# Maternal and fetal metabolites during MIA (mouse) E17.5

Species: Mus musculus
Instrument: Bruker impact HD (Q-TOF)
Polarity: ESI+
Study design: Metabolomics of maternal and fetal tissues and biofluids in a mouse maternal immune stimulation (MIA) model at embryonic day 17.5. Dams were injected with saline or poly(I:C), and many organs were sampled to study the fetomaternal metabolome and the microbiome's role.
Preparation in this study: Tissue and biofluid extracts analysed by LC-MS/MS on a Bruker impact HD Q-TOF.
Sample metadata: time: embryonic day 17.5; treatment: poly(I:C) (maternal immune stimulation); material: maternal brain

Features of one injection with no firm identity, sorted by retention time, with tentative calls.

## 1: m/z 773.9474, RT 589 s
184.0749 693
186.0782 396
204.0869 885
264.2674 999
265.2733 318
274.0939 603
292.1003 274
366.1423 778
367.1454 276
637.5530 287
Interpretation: Unassigned.

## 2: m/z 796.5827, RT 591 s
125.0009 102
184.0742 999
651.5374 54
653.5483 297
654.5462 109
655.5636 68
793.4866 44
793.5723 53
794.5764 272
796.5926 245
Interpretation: Best ion formula, uncertain: C45H83NO8P+. Class: Glycerophospholipids.
Peak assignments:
- 125.0009 = C2H6O4P+
- 184.0742 = C5H15NO4P+
- 651.5374 = C43H71O4+ loss of C2H12NO4P
- 655.5636 = C43H75O4+ loss of C2H8NO4P
- 796.5926 = precursor

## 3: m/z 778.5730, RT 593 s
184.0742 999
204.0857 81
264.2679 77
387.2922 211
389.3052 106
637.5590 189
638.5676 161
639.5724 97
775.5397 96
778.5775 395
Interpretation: Best ion formula, uncertain: C45H81NO7P+.
Peak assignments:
- 184.0742 = C5H15NO4P+
- 264.2679 = C18H34N+
- 389.3052 = C25H41O3+
- 637.5590 = C43H73O3+ loss of C2H8NO4P
- 639.5724 = C43H75O3+ loss of C2H6NO4P
- 778.5775 = precursor
